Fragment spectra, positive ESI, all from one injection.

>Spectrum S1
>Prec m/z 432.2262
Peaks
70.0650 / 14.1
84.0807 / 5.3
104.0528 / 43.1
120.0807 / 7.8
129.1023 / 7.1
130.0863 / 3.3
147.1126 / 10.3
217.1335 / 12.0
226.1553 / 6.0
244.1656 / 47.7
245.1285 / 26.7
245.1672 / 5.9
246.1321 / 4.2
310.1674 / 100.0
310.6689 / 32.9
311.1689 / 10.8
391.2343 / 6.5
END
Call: Fragments with one fitting formula: 147.1126 C6H15N2O2+, 129.1023 C6H13N2O+, 84.0807 C5H10N+, 70.0650 C4H8N+. Formula: undetermined. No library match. RT = 3.9 min

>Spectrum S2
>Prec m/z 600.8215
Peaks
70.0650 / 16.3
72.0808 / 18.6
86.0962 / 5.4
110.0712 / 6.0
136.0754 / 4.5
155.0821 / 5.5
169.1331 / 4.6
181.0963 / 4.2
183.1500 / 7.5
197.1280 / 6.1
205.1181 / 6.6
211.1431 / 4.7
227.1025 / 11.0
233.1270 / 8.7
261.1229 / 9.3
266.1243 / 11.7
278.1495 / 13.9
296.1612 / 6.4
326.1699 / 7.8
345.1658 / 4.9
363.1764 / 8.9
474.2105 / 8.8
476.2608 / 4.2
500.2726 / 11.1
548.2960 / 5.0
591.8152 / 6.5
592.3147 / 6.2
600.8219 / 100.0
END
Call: Fragments with one fitting formula: 169.1331 C9H17N2O+, 136.0754 C8H10NO+, 110.0712 C5H8N3+, 86.0962 C5H12N+, 72.0808 C4H10N+, 70.0650 C4H8N+. Possible markers: 136.0754 (tyrosine immonium), 110.0712 (histidine immonium), 86.0962 (leucine or isoleucine immonium). Formula: undetermined. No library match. RT = 3.9 min

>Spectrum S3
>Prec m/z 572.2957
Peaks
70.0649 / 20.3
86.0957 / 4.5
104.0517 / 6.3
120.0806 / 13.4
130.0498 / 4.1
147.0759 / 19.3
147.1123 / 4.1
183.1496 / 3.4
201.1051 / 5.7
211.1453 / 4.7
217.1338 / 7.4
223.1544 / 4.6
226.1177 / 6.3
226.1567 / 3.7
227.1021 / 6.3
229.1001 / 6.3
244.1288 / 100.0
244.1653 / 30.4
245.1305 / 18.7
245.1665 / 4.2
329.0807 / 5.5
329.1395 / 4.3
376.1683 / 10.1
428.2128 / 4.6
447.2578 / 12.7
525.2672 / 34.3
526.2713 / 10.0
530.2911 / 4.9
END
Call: Best ion formula, uncertain: C28H47NO9P+. This spectrum alone may not be enough to confirm it. RT = 3.9 min

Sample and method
Species: Burkholderia
MS platform: impact
Extract: solid-phase extraction
Time: 24 h
Strain: Burkholderia multivorans CF-2
Medium: LB
Study: Burkholderia trimethoprim LB
Accession: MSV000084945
